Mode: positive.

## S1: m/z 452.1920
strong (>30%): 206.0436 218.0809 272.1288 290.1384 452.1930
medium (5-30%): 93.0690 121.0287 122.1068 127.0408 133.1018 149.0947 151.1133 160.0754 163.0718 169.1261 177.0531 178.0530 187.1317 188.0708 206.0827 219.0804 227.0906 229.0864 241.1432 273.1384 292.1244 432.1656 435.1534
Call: Best ion formula, uncertain: C22H30NO9+. It comes off at 1.5 min.
Fragment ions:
  93.0690 = C7H9+
  121.0287 = C7H5O2+
  127.0408 = C9H5N+•
  133.1018 = C10H13+
  160.0754 = C10H10NO+
  188.0708 = C11H10NO2+
  218.0809 = C12H12NO3+
  219.0804 = C16H11O+
  229.0864 = C14H13O3+
  241.1432 = C13H21O4+
  272.1288 = C16H18NO3+
  290.1384 = C16H20NO4+
  452.1930 = precursor

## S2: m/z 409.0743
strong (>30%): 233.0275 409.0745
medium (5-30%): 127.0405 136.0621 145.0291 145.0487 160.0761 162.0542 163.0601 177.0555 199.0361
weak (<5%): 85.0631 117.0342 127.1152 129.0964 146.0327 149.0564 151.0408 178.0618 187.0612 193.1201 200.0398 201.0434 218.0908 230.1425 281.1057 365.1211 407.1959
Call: [M+Na]+ of C16H18O11, probably O-Feruloylgalactaric acid, COc1cc(C=CC(=O)OC(C(=O)O)C(O)C(O)C(O)C(=O)O)ccc1O. Likely class: Organooxygen compounds. It comes off at 1.5 min.
Fragment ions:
  117.0342 = C8H5O+
  145.0291 = C9H5O2+
  145.0487 = C6H9O4+
  149.0564 = C7H10NaO2+
  177.0555 = C10H9O3+ feruloyl acylium
  187.0612 = C8H11O5+
  199.0361 = C10H8NaO3+
  233.0275 = C6H10NaO8+
  409.0745 = precursor
Chance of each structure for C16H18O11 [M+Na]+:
  O-Feruloylgalactaric acid, COc1cc(C=CC(=O)OC(C(=O)O)C(O)C(O)C(O)C(=O)O)ccc1O, p=0.80
  something else, p=0.20

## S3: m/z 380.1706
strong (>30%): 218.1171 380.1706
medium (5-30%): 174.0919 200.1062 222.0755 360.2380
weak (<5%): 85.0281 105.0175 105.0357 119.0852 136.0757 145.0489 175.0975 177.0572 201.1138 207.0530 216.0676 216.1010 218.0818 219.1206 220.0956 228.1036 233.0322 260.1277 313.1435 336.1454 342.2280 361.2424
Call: C19H26NO7+; most likely C19H25NO7 as [M+H]+. No structure assigned. It comes off at 1.4 min.
Fragment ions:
  85.0281 = C4H5O2+
  105.0175 = C3H5O4+
  119.0852 = C9H11+
  136.0757 = C8H10NO+
  145.0489 = C6H9O4+
  174.0919 = C11H12NO+
  200.1062 = C13H14NO+
  207.0530 = C10H9NO4+•
  218.0818 = C12H12NO3+
  218.1171 = C13H16NO2+
  222.0755 = C11H12NO4+
  260.1277 = C15H18NO3+
  336.1454 = C17H22NO6+ (C2H4O lost)
  380.1706 = precursor

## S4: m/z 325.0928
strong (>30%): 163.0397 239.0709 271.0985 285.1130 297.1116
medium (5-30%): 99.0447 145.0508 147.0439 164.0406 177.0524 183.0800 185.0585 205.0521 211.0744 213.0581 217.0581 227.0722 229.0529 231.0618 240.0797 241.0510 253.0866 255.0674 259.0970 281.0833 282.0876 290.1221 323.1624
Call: Best ion formula, uncertain: C16H13N4O4+. A better scan would help confirm this. It comes off at 1.6 min.

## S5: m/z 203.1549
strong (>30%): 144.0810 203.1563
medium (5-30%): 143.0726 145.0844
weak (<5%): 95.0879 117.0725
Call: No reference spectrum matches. Ranked ion formulas (unconfirmed): C13H19N2+ (score 0.40, explains 36%). Precursor loses C3H9N to 144.0810. Low-mass fragments fit 144.0810 C10H10N+. It comes off at 1.6 min.

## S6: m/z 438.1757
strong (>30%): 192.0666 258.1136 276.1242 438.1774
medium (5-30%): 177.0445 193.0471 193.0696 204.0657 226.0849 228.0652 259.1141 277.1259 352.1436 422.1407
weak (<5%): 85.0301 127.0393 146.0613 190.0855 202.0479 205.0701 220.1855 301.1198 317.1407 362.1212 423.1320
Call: C21H28NO9+; most likely C21H27NO9 as [M+H]+. No structure assigned. It comes off at 1.7 min.
Fragment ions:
  127.0393 = C6H7O3+
  190.0855 = C11H12NO2+
  192.0666 = C10H10NO3+
  204.0657 = C11H10NO3+
  228.0652 = C13H10NO3+
  258.1136 = C15H16NO3+
  276.1242 = C15H18NO4+
  438.1774 = precursor

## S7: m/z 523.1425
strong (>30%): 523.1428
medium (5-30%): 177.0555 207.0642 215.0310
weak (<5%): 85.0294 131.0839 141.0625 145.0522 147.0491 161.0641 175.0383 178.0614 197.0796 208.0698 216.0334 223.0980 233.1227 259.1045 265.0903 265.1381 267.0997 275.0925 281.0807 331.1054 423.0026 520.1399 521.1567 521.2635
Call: The ion is C22H28NaO13+. A better scan would help confirm this. It comes off at 1.7 min.

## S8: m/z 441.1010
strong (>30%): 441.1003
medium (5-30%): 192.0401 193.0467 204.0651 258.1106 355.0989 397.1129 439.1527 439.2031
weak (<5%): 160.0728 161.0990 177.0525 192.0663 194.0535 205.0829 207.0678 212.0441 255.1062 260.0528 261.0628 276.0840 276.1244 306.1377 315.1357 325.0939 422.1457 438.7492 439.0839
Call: Best ion formula, uncertain: C17H22NaO12+. It comes off at 1.4 min.

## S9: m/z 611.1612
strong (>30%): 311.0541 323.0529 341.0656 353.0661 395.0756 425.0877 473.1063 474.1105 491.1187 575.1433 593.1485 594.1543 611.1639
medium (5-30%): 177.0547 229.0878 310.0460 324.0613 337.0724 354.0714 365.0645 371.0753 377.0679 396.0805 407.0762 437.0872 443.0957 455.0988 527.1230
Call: The ion is C27H31O16+. It comes off at 1.7 min.

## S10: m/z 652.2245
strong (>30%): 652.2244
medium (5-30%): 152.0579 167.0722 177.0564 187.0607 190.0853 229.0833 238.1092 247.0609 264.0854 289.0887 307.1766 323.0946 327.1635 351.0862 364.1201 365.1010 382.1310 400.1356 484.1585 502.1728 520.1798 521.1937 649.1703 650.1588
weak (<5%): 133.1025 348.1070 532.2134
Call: C30H38NO15+; most likely C30H37NO15 as [M+H]+. No structure assigned. A better scan would help confirm this. It comes off at 1.8 min.
Fragment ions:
  167.0722 = C12H9N+•
  187.0607 = C8H11O5+
  247.0609 = C13H11O5+
  323.0946 = C22H13NO2+•
  348.1070 = C17H18NO7+
  351.0862 = C20H15O6+
  365.1010 = C21H17O6+
  400.1356 = C18H24O10+•
  484.1585 = C22H28O12+•
  502.1728 = C25H28NO10+
  520.1798 = C22H32O14+•
  652.2244 = precursor

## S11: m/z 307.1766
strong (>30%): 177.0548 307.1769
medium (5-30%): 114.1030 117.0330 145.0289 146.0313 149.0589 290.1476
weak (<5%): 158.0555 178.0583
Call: [M+H]+ of C15H22N4O3, probably Feruloyl agmatine, COc1cc(C=CC(=O)NCCCCNC(=N)N)ccc1O. Likely class: Cinnamic acids and derivatives. It comes off at 1.4 min.
Fragment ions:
  114.1030 = C5H12N3+ (*CCCCNC(=N)N)
  117.0330 = C8H5O+
  145.0289 = C9H5O2+
  149.0589 = C9H9O2+ (*C=Cc1ccc(O)c(OC)c1)
  158.0555 = C5H8N3O3+
  177.0548 = C10H9O3+ feruloyl acylium
  307.1769 = precursor
Chance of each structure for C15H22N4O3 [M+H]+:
  Feruloyl agmatine, COc1cc(C=CC(=O)NCCCCNC(=N)N)ccc1O, p=0.74
  something else, p=0.26

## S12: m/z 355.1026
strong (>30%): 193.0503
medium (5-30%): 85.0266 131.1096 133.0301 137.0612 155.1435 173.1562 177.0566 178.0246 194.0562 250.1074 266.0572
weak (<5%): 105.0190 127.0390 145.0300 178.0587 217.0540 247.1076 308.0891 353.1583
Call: C16H19O9+; most likely C16H18O9 as [M+H]+. No structure assigned. It comes off at 1.7 min.
Fragment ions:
  105.0190 = C3H5O4+
  127.0390 = C6H7O3+
  193.0503 = C10H9O4+
Chance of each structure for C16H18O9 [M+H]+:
  Scopolin, COc1cc2ccc(=O)oc2cc1OC1OC(CO)C(O)C(O)C1O, p=0.10
  something else, p=0.90

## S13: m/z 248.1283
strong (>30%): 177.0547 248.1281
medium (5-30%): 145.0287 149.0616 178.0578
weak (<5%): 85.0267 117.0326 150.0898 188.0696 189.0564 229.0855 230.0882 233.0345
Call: The ion is C14H18NO3+. A better scan would help confirm this. It comes off at 1.5 min.
Fragment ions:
  117.0326 = C8H5O+
  145.0287 = C9H5O2+
  177.0547 = C10H9O3+ (C4H9N lost)
  248.1281 = precursor

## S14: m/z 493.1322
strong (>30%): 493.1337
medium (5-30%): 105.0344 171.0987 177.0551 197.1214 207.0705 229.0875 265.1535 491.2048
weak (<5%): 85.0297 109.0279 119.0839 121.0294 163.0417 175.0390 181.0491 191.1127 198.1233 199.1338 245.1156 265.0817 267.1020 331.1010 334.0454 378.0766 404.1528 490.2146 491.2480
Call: Best ion formula, uncertain: C21H26NaO12+. A better scan would help confirm this. It comes off at 1.6 min.

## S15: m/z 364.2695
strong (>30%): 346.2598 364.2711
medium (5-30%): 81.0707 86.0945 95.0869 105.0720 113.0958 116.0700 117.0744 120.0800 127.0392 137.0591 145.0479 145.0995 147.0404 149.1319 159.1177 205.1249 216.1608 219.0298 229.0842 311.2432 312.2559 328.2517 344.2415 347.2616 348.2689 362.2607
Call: Best ion formula, uncertain: C18H38NO6+. It comes off at 1.8 min.

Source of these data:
Species: Citrus sinensis
MS platform: maXis 4G
Preparation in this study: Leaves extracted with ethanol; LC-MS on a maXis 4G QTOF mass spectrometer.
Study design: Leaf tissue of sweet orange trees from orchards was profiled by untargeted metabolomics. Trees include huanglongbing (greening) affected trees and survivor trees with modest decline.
Material: leaf
Method: maXis 4G LC-MS
Extract: ethanol
Study: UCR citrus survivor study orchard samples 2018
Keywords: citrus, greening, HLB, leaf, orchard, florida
